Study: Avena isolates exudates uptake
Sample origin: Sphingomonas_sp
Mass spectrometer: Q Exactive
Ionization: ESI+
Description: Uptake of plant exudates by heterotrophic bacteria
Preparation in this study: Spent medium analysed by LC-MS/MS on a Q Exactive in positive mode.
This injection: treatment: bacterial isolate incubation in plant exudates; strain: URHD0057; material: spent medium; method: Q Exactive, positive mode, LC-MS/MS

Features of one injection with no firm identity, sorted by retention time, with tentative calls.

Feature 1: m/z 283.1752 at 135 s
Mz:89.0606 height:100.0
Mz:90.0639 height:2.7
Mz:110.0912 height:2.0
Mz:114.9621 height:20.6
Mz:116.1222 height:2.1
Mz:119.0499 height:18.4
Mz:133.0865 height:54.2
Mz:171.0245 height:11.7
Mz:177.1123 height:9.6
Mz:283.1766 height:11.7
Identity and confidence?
Low-mass fragments fit 133.0865 C6H13O3+, 89.0606 C4H9O2+. Commonly read as 133.0865 (polyethylene glycol unit), 89.0606 (polyethylene glycol unit), though other structures fit.

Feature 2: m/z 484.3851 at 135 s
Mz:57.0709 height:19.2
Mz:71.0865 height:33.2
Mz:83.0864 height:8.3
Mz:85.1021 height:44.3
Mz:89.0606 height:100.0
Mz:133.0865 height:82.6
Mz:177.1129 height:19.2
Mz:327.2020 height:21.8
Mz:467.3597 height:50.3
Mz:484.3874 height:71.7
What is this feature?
Low-mass fragments fit 133.0865 C6H13O3+, 89.0606 C4H9O2+, 85.1021 C6H13+, 83.0864 C6H11+, 71.0865 C5H11+. Commonly read as 133.0865 (polyethylene glycol unit), 89.0606 (polyethylene glycol unit), though other structures fit.

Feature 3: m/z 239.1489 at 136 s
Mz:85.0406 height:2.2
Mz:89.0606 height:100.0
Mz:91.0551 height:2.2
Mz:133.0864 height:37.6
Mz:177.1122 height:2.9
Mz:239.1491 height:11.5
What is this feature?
Low-mass fragments fit 133.0864 C6H13O3+, 89.0606 C4H9O2+. Commonly read as 133.0864 (polyethylene glycol unit), 89.0606 (polyethylene glycol unit), though other structures fit.

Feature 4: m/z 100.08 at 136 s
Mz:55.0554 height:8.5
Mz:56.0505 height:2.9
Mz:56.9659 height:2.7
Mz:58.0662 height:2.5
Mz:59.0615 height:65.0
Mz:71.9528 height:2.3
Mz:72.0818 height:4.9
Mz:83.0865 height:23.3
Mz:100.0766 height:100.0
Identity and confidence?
No confident match or formula.

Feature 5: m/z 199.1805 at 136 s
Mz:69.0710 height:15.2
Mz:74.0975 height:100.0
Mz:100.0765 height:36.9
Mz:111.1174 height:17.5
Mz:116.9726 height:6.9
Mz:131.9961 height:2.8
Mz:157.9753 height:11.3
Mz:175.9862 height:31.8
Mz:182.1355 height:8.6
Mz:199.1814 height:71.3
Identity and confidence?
Low-mass fragments fit 111.1174 C8H15+, 100.0765 C5H10NO+, 74.0975 C4H12N+.

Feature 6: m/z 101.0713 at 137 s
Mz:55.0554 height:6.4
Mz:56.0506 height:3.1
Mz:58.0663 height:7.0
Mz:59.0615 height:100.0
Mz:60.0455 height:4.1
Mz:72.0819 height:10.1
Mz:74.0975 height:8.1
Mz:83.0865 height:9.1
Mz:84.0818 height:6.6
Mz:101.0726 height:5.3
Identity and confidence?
No annotation.

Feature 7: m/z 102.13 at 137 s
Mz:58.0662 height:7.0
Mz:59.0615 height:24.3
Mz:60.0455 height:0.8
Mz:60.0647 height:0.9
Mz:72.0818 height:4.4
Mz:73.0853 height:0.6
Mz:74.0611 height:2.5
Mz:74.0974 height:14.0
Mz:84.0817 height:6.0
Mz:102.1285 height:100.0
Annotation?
Low-mass fragments fit 74.0974 C4H12N+, 72.0818 C4H10N+.

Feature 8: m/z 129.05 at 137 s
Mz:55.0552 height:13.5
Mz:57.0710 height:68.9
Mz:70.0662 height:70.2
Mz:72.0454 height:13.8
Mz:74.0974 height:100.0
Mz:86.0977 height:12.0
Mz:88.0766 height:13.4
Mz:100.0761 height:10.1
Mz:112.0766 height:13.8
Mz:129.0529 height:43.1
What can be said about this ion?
Unassigned.

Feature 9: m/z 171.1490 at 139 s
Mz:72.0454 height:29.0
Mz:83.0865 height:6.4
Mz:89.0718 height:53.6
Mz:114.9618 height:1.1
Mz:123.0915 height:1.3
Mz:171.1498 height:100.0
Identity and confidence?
Low-mass fragments fit 89.0718 C3H9N2O+, 83.0865 C6H11+, 72.0454 C3H6NO+.

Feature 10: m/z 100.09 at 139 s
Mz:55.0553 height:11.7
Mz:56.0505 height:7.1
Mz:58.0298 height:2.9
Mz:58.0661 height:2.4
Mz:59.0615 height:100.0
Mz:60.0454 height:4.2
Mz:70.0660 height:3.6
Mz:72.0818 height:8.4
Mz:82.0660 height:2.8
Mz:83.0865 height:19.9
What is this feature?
Low-mass fragments fit 83.0865 C6H11+.

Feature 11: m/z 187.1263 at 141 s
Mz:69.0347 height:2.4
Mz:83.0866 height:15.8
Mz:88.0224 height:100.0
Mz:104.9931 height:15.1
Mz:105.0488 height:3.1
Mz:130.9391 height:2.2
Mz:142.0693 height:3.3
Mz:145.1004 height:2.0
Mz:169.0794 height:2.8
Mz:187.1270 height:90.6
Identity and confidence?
Unassigned.

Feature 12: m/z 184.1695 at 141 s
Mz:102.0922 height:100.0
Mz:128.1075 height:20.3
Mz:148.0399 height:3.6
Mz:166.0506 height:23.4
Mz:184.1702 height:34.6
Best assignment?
Low-mass fragments fit 128.1075 C7H14NO+, 102.0922 C5H12NO+.

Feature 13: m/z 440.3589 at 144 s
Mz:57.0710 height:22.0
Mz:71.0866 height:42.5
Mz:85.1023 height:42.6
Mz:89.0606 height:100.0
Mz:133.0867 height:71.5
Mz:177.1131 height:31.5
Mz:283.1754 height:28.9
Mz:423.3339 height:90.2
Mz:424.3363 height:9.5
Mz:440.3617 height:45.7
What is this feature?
Low-mass fragments fit 133.0867 C6H13O3+, 89.0606 C4H9O2+. Commonly read as 133.0867 (polyethylene glycol unit), 89.0606 (polyethylene glycol unit), though other structures fit.

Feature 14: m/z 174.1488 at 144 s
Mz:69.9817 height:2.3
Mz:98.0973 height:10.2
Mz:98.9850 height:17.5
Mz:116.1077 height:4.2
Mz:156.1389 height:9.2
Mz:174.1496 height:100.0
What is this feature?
Low-mass fragments fit 156.1389 C9H18NO+, 116.1077 C6H14NO+, 98.0973 C6H12N+.

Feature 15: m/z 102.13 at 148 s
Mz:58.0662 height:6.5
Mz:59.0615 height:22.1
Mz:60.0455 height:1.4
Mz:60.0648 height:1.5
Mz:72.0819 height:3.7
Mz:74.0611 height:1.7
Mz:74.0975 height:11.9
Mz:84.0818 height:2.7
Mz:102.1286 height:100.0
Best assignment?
Low-mass fragments fit 74.0975 C4H12N+.

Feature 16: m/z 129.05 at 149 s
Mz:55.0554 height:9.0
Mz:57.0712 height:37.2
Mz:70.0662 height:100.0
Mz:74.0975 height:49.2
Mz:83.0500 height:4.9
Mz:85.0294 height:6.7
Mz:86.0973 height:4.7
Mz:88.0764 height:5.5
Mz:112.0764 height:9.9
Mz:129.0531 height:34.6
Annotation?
Unknown.

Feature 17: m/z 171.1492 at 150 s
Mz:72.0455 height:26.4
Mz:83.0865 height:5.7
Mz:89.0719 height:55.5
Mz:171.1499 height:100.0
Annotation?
Low-mass fragments fit 89.0719 C3H9N2O+, 83.0865 C6H11+.

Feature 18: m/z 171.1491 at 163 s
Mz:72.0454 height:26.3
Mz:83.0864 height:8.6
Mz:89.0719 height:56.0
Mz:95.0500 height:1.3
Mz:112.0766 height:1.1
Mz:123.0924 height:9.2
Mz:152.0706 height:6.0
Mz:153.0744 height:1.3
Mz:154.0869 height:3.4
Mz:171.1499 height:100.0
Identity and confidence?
Low-mass fragments fit 89.0719 C3H9N2O+, 83.0864 C6H11+, 72.0454 C3H6NO+.

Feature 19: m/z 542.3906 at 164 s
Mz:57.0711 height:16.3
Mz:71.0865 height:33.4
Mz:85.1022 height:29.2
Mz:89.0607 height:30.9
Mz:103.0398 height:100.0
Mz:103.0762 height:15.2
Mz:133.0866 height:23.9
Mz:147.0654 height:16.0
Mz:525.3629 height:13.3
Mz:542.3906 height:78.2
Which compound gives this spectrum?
Low-mass fragments fit 133.0866 C6H13O3+, 103.0762 C5H11O2+, 103.0398 C4H7O3+, 89.0607 C4H9O2+, 85.1022 C6H13+, 71.0865 C5H11+. Commonly read as 133.0866 (polyethylene glycol unit), 89.0607 (polyethylene glycol unit), though other structures fit.

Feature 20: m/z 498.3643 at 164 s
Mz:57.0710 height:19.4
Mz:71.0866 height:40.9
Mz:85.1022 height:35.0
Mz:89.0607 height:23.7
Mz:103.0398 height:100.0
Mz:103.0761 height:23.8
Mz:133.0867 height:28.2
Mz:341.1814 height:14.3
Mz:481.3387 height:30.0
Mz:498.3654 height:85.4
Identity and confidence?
Low-mass fragments fit 133.0867 C6H13O3+, 103.0761 C5H11O2+, 103.0398 C4H7O3+, 89.0607 C4H9O2+, 85.1022 C6H13+. Commonly read as 133.0867 (polyethylene glycol unit), 89.0607 (polyethylene glycol unit), though other structures fit.

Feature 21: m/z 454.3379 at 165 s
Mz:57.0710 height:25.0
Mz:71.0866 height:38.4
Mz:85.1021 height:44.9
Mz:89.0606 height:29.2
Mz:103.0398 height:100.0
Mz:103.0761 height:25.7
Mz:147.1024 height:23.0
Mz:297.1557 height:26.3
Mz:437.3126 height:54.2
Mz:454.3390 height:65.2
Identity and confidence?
Low-mass fragments fit 147.1024 C7H15O3+, 103.0761 C5H11O2+, 103.0398 C4H7O3+, 89.0606 C4H9O2+, 85.1021 C6H13+. Commonly read as 89.0606 (polyethylene glycol unit), though other structures fit.

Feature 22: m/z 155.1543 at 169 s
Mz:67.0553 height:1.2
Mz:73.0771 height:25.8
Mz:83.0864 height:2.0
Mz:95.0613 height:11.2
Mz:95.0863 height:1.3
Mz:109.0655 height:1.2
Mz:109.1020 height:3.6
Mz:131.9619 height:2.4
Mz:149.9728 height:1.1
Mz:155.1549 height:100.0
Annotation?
Low-mass fragments fit 109.1020 C8H13+, 83.0864 C6H11+.

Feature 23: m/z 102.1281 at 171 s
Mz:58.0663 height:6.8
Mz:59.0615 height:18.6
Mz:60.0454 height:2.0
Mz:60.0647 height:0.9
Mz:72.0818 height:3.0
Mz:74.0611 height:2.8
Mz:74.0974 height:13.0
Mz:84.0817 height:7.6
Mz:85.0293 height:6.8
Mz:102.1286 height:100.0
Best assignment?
Low-mass fragments fit 74.0974 C4H12N+.

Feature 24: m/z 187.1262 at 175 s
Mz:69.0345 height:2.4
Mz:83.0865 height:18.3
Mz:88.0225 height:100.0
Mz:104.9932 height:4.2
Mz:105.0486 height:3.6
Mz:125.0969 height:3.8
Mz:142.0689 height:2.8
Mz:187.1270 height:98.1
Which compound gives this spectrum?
Low-mass fragments fit 83.0865 C6H11+.

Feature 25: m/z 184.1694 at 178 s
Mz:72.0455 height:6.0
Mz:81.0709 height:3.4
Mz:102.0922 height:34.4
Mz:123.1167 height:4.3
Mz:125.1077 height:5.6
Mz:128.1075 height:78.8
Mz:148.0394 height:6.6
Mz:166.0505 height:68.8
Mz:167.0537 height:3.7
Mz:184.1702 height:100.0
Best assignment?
Low-mass fragments fit 128.1075 C7H14NO+, 125.1077 C7H13N2+, 123.1167 C9H15+, 102.0922 C5H12NO+.

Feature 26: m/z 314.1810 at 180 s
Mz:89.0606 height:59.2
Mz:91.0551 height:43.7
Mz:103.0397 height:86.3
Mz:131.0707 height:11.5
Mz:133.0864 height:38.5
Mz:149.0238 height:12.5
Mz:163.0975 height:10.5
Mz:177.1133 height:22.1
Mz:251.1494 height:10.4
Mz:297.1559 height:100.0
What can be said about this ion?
Likely magnesium adduct ion: MgC12H26N4O4+.

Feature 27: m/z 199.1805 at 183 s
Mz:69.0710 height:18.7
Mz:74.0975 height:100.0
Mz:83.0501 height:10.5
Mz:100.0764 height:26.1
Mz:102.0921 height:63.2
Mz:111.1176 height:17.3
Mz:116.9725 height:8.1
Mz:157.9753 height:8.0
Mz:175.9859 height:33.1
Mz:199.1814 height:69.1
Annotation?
Low-mass fragments fit 111.1176 C8H15+, 102.0921 C5H12NO+, 100.0764 C5H10NO+, 83.0501 C5H7O+, 74.0975 C4H12N+.

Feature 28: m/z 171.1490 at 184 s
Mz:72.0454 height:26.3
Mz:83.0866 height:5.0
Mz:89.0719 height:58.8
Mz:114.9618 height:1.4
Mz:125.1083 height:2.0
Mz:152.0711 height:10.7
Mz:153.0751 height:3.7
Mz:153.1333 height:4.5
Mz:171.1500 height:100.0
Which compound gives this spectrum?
Low-mass fragments fit 89.0719 C3H9N2O+, 83.0866 C6H11+.

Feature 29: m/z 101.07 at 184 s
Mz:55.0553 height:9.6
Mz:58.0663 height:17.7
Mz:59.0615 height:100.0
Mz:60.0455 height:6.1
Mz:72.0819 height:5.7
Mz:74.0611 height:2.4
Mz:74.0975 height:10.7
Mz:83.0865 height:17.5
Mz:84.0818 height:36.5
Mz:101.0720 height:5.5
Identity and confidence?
Not annotated.

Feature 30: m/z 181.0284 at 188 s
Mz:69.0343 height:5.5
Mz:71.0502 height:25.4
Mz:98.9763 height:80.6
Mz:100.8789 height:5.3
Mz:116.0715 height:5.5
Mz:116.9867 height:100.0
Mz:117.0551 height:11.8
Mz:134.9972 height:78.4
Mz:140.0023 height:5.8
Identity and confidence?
Likely inorganic or metal-containing ion.

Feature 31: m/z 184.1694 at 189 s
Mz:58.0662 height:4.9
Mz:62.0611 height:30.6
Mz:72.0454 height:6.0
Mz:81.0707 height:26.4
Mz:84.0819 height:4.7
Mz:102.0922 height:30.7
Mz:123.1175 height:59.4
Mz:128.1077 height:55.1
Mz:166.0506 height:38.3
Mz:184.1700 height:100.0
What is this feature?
Low-mass fragments fit 128.1077 C7H14NO+, 123.1175 C9H15+, 102.0922 C5H12NO+, 81.0707 C6H9+, 72.0454 C3H6NO+.

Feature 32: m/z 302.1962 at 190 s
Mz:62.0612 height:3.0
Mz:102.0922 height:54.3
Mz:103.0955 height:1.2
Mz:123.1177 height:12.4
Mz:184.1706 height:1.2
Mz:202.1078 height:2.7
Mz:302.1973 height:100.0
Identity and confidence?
Low-mass fragments fit 123.1177 C9H15+, 102.0922 C5H12NO+.

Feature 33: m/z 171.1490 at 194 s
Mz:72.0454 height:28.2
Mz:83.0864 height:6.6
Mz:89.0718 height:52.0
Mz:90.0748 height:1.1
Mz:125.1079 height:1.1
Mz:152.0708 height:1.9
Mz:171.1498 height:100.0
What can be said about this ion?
Low-mass fragments fit 89.0718 C3H9N2O+, 83.0864 C6H11+, 72.0454 C3H6NO+.

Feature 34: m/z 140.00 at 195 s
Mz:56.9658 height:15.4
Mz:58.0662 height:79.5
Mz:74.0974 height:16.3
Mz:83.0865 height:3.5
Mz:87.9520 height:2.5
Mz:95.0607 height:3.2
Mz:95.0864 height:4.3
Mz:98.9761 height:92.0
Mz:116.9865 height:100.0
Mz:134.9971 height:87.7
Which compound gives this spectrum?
Likely inorganic or metal-containing ion. A better scan would help confirm this.
